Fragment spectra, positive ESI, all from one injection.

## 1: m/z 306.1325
strong (>30%): 243.1013 [C15H15O3+ (CH5NO2 lost)] 153.0544 [C8H9O3+] 151.0388 [C8H7O3+] 147.0439 [C9H7O2+] 139.0388 [C7H7O3+] 119.0490 [C8H7O+] 107.0490 [C7H7O+]
medium (5-30%): 271.0966 [C16H15O4+ (H2O + NH3 lost)] 253.0856 [C16H13O3+ (2 H2O + NH3 lost)] 244.1047 225.0914 [C15H13O2+ (CH7NO3 lost)] 149.0596 [C9H9O2+] 147.0803 [C10H11O+] 137.0596 [C8H9O2+] 135.0441 [C8H7O2+] 133.0647 [C9H9O+] 125.0596 [C7H9O2+]
weak (<5%): 159.0805 154.0582 145.0646 [C10H9O+] 140.0425 123.0439
Annotation: Best ion formula, uncertain: C16H20NO5+. Confidence 0.84. Retention time: 9.8 min.

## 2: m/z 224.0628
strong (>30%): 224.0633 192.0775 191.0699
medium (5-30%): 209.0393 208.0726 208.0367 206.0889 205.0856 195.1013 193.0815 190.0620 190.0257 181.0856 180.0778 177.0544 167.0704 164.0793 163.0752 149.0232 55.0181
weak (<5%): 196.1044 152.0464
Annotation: Ion formula C11H11O5+; adduct and structure open. The selected precursor is its M+1 isotope peak. Retention time: 10.0 min.

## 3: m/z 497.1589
strong (>30%): 361.1066 [C22H17O5+] 325.0695 [C18H13O6+] 255.0646 [C15H11O4+] 215.0700 [C13H11O3+] 107.0490 [C7H7O+]
medium (5-30%): 497.1591 [C30H25O7+ precursor] 343.0822 [C18H15O7+] 326.0749 299.0905 [C17H15O5+] 256.0685 253.0843 [C16H13O3+] 243.0649 [C14H11O4+] 239.0701 [C15H11O3+] 229.0853 [C14H13O3+] 227.0702 [C14H11O3+] 167.0706 [C9H11O3+] 149.0594 [C9H9O2+] 147.0441 [C9H7O2+] 137.0595 [C8H9O2+] 135.0439 [C8H7O2+] 123.0438 [C7H7O2+] 119.0488 [C8H7O+]
Annotation: C30H25O7+; most likely C30H24O7 as [M+H]+. No structure assigned. Confidence 0.84. Retention time: 9.9 min.
Chance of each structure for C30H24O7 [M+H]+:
- Oc1ccc(C2=CC(c3c(O)ccc4c3OC(c3ccc(O)cc3)C(O)C4)c3ccc(O)cc3O2)cc1 (in silico) 11%
- Oc1ccc(C2=CC(c3cc4c(cc3O)OC(c3ccc(O)cc3)C(O)C4)c3ccc(O)cc3O2)cc1 (in silico) 3%
- none of these 86%

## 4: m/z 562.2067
strong (>30%): 409.1277 [C23H21O7+] 215.0702 [C13H11O3+] 123.0438 [C7H7O2+]
medium (5-30%): 410.1319 393.1298 301.1074 [C17H17O5+] 287.0916 [C16H15O5+] 285.0754 [C16H13O5+] 283.0977 [C17H15O4+] 257.0806 [C15H13O4+] 239.0699 [C15H11O3+] 229.0859 [C14H13O3+] 153.0546 [C8H9O3+] 139.0387 [C7H7O3+] 137.0596 [C8H9O2+] 135.0443 [C8H7O2+] 119.0491 [C8H7O+] 107.0490 [C7H7O+]
weak (<5%): 271.0961 231.0661 149.0592 137.0234
Annotation: Best ion formula, uncertain: C31H32NO9+. Confidence 0.77. Retention time: 10.0 min.

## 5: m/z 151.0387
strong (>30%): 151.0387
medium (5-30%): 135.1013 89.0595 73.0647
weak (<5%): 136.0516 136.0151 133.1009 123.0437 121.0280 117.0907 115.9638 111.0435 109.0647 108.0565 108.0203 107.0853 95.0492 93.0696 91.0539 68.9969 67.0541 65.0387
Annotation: By mass alone: 91.0539 C7H7+, 89.0595 C4H9O2+. Retention time: 9.8 min.

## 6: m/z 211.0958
strong (>30%): 196.0727 [C10H12O4+•] 192.0733 169.0857 [C9H13O3+ (C2H2O lost)] 154.0621 [C8H10O3+•]
medium (5-30%): 211.0961 [C11H15O4+ precursor] 193.0744 181.0494 [C9H9O4+ (C2H6 lost)] 167.0704 [C9H11O3+ (C2H4O lost)] 164.0784 151.0748 [C9H11O2+ (C2H4O2 lost)] 149.0596 [C9H9O2+ (C2H6O2 lost)]
weak (<5%): 193.0494 191.0698 177.0500 155.0657 137.0597 [C8H9O2+ (C3H6O2 lost)] 133.1004 109.0645 105.0330 [C7H5O+]
Annotation: C11H15O4+; most likely C11H14O4 as [M+H]+. No structure assigned. Confidence 0.84. Retention time: 9.8 min.
Chance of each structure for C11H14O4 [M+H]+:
- COc1cc(OC)c(C(C)=O)cc1OC 20%
- 3',4',5'-Trimethoxyacetophenone, COc1cc(C(C)=O)cc(OC)c1OC 5%
- none of these 75%

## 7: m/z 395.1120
strong (>30%): 395.1123 [C22H19O7+ precursor] 285.0755 [C16H13O5+] 243.0649 [C14H11O4+]
medium (5-30%): 377.1005 [C22H17O6+ (H2O lost)] 335.0899 [C20H15O5+ (C2H4O2 lost)] 267.0648 [C16H11O4+] 257.0805 [C15H13O4+] 244.0677 241.0493 [C14H9O4+] 239.0694 [C15H11O3+] 225.0539 [C14H9O3+] 215.0704 [C13H11O3+] 201.0544 [C12H9O3+] 137.0596 [C8H9O2+] 137.0235 [C7H5O3+] 107.0489 [C7H7O+]
weak (<5%): 378.1044 231.0653 [C13H11O4+] 175.0751 147.0436
Annotation: C22H19O7+; most likely C22H18O7 as [M+H]+. No structure assigned. Confidence 0.85. Retention time: 9.8 min.

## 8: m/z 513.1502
strong (>30%): 273.0752 [C15H13O5+] 255.0648 [C15H11O4+] 163.0387 [C9H7O3+] 123.0438 [C7H7O2+] 107.0490 [C7H7O+]
medium (5-30%): 377.1005 [C22H17O6+] 349.1051 [C21H17O5+] 325.0694 [C18H13O6+] 267.0648 [C16H11O4+] 239.0692 [C15H11O3+] 215.0700 [C13H11O3+] 205.0489 [C11H9O4+] 193.0856 [C11H13O3+] 181.0856 [C10H13O3+] 179.0700 [C10H11O3+] 167.0701 [C9H11O3+] 153.0546 [C8H9O3+] 147.0439 [C9H7O2+] 137.0591 [C8H9O2+] 137.0231 [C7H5O3+] 135.0438 [C8H7O2+] 119.0491 [C8H7O+]
Annotation: C30H25O8+; most likely C30H24O8 as [M+H]+. No structure assigned. A better scan would help confirm this. Confidence 0.79. Retention time: 9.8 min.

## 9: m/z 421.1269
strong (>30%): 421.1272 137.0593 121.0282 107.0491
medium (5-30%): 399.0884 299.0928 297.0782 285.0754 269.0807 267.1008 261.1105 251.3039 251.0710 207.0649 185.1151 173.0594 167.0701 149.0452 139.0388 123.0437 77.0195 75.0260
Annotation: Candidate ion formulas, none certain: C16H25N2O9S+ (87% of fragment height). Retention time: 9.9 min.

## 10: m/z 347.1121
strong (>30%): 329.1008 [C18H17O6+ (H2O lost)] 286.2190 193.0493 [C10H9O4+] 179.0699 [C10H11O3+] 167.0701 [C9H11O3+] 165.0544 [C9H9O3+] 133.0281 [C8H5O2+] 117.0694 [C9H9+] 75.0259
medium (5-30%): 347.1128 [C18H19O7+ precursor] 311.1994 310.1873 304.2291 293.1902 287.2224 273.1116 [C16H17O4+ (C2H2O3 lost)] 207.0648 [C11H11O4+] 194.0571 [C10H10O4+•] 183.0645 [C9H11O4+] 167.0336 [C8H7O4+] 153.0544 [C8H9O3+] 151.0753 [C9H11O2+]
Annotation: Best ion formula, uncertain: C18H19O7+. Confidence 0.90. Retention time: 9.8 min.
Chance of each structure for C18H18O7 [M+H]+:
- COc1cc(C2COc3cc(O)cc(OC)c3C2=O)cc(O)c1OC 10%
- COc1cc2c(cc1O)OCC(c1ccc(OC)c(O)c1OC)C2=O 5%
- none of these 85%

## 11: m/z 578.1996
strong (>30%): 425.1226 [C23H21O8+] 409.1277 [C23H21O7+] 303.0854 [C16H15O6+] 243.1012 [C15H15O3+] 215.0698 [C13H11O3+] 153.0547 [C8H9O3+] 147.0439 [C9H7O2+] 137.0595 [C8H9O2+] 123.0439 [C7H7O2+] 107.0489 [C7H7O+]
medium (5-30%): 426.1269 287.0911 [C16H15O5+] 285.0747 [C16H13O5+] 273.0759 [C15H13O5+] 271.0952 [C16H15O4+] 255.0654 [C15H11O4+] 239.0703 [C15H11O3+] 151.0391 [C8H7O3+] 139.0387 [C7H7O3+] 135.0439 [C8H7O2+] 125.0598 [C7H9O2+] 119.0486 [C8H7O+]
Annotation: Best ion formula, uncertain: C31H32NO10+. Confidence 0.58. Retention time: 9.8 min.

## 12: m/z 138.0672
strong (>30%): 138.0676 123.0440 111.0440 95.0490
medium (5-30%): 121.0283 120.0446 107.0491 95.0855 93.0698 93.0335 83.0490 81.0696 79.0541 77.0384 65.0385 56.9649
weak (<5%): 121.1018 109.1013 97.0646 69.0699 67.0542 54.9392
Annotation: By mass alone: 93.0698 C7H9+, 81.0696 C6H9+, 79.0541 C6H7+, 77.0384 C6H5+, 69.0699 C5H9+, 67.0542 C5H7+, 65.0385 C5H5+. Retention time: 9.9 min.

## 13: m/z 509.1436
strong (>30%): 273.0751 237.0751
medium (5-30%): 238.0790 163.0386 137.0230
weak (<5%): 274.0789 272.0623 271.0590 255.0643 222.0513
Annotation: Candidate ion formulas, none certain: C27H25O10+ (93% of fragment height). Retention time: 9.8 min.

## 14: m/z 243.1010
strong (>30%): 243.1011 [C15H15O3+ precursor] 182.0890 181.0856 149.0595 [C9H9O2+ (C6H6O lost)] 133.0646 [C9H9O+]
medium (5-30%): 228.0778 225.0907 [C15H13O2+ (H2O lost)] 211.0749 [C14H11O2+ (CH4O lost)] 197.0960 [C14H13O+ (CH2O2 lost)] 183.0934 159.0804 [C11H11O+ (C4H4O2 lost)] 157.0642 [C11H9O+ (C4H6O2 lost)] 147.0802 [C10H11O+ (C5H4O2 lost)] 145.0645 [C10H9O+ (C5H6O2 lost)] 137.0595 [C8H9O2+] 135.0437 [C8H7O2+] 123.0438 [C7H7O2+] 121.0645 [C8H9O+] 119.0490 [C8H7O+] 107.0491 [C7H7O+] 105.0697 [C8H9+] 91.0541 [C7H7+]
Annotation: C15H15O3+; most likely C15H14O3 as [M+H]+. No structure assigned. Confidence 0.80. Retention time: 9.8 min.

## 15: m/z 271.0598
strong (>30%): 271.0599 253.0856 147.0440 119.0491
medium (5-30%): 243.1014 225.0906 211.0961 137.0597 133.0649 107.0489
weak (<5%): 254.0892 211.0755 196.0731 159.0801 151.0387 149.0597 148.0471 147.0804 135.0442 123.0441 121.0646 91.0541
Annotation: Ion formula C15H11O5+; adduct and structure open. Possibly formed in the source. Retention time: 9.8 min.

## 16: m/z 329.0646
strong (>30%): 329.0649 [C17H13O7+ precursor] 301.0703 [C16H13O6+ (CO lost)]
medium (5-30%): 314.0415 [C16H10O7+•] 297.0393 [C16H9O6+ (CH4O lost)] 269.0441 [C15H9O5+ (C2H4O2 lost)] 137.0233 [C7H5O3+]
weak (<5%): 326.1911 315.0436 302.0733 298.0460 286.0470 273.0757 [C15H13O5+ (C2O2 lost)] 270.0483 258.0526 257.0806 241.0502 230.0571 98.9838 75.0261
Annotation: C17H13O7+; most likely C17H12O7 as [M+H]+. No structure assigned. Confidence 0.75. Retention time: 9.8 min.
Chance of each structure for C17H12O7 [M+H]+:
- COC1=CC(=O)C(c2coc3cc(O)ccc3c2=O)=C(OC)C1=O (in silico) 8%
- COc1cc2c(cc1O)COc1c-2oc2cc(O)c(O)cc2c1=O 4%
- COc1cc2oc(=O)c3c4cc(OC)c(O)cc4oc3c2cc1O 4%
- none of these 84%

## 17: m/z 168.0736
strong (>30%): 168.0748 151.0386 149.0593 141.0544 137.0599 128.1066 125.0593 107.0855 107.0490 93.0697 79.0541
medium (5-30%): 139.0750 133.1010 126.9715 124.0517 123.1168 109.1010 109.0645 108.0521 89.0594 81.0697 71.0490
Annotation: C9H11O3+; most likely C9H10O3 as [M+H]+. No structure assigned. The selected precursor is its M+1 isotope peak. Confidence 0.73. Retention time: 9.9 min.

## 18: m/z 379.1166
strong (>30%): 379.1169 [C22H19O6+ precursor] 361.1060 [C22H17O5+ (H2O lost)] 285.0753 [C16H13O5+ (C6H6O lost)] 243.0649 [C14H11O4+]
medium (5-30%): 362.1106 319.0949 [C20H15O4+ (C2H4O2 lost)] 269.0799 [C16H13O4+] 267.0645 [C16H11O4+] 257.0815 [C15H13O4+] 244.0691 241.0496 [C14H9O4+] 239.0700 [C15H11O3+] 227.0697 [C14H11O3+] 225.0545 [C14H9O3+] 215.0711 [C13H11O3+] 201.0540 [C12H9O3+] 121.0281 [C7H5O2+]
weak (<5%): 286.0792 241.0851 231.0653 [C13H11O4+] 175.0758 147.0438
Annotation: C22H19O6+; most likely C22H18O6 as [M+H]+. No structure assigned. Confidence 0.75. Retention time: 10.0 min.

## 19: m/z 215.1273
strong (>30%): 95.0854 [C7H11+]
medium (5-30%): 199.0602 155.1064 [C9H15O2+ (C2H4O2 lost)] 137.0959 [C9H13O+ (C2H6O3 lost)] 119.0855 [C9H11+ (C2H8O4 lost)] 109.1011 [C8H13+] 93.0697 [C7H9+] 71.0490 [C4H7O+] 67.0542 [C5H7+]
weak (<5%): 215.1262 [C11H19O4+ precursor] 199.0428 133.1011 123.0807 113.0597 110.1045
Annotation: C11H19O4+; most likely C11H18O4 as [M+H]+. No structure assigned. A better scan would help confirm this. Confidence 0.86. Retention time: 9.8 min.

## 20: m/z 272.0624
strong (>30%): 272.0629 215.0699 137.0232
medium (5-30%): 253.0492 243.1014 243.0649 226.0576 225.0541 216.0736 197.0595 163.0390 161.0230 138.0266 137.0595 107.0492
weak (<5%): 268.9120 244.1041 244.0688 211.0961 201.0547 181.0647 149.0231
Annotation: Ion formula C15H11O5+; adduct and structure open. The selected precursor is its M+1 isotope peak. Confidence 0.94. Retention time: 10.0 min.

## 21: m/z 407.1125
strong (>30%): 301.0705 [C16H13O6+] 255.0652 [C15H11O4+] 167.0701 [C9H11O3+] 107.0490 [C7H7O+]
medium (5-30%): 401.8343 398.9618 345.0379 333.7130 297.0748 [C17H13O5+] 285.0755 [C16H13O5+] 279.3274 273.0750 [C15H13O5+] 271.0958 [C16H15O4+] 241.1111 207.0649 [C11H11O4+] 153.0541 [C8H9O3+] 137.0593 [C8H9O2+] 121.0284 [C7H5O2+] 119.9049
Annotation: Best ion formula, uncertain: C23H19O7+. A better scan would help confirm this. Confidence 0.72. Retention time: 9.9 min.

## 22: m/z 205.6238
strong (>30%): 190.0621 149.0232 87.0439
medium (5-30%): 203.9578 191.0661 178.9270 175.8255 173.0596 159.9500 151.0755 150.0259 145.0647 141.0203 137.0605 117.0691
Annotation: No confident match or formula. Retention time: 10.0 min.

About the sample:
The study covers: Aspergillaceae sp., Meruliaceae sp.
Mass spectrometer: Q Exactive Plus
Material: unwetted wood shavings
Extract: 50/50 methanol/water
Study: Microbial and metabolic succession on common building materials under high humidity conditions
Tags: metabolomics, built environment, wood
Accession: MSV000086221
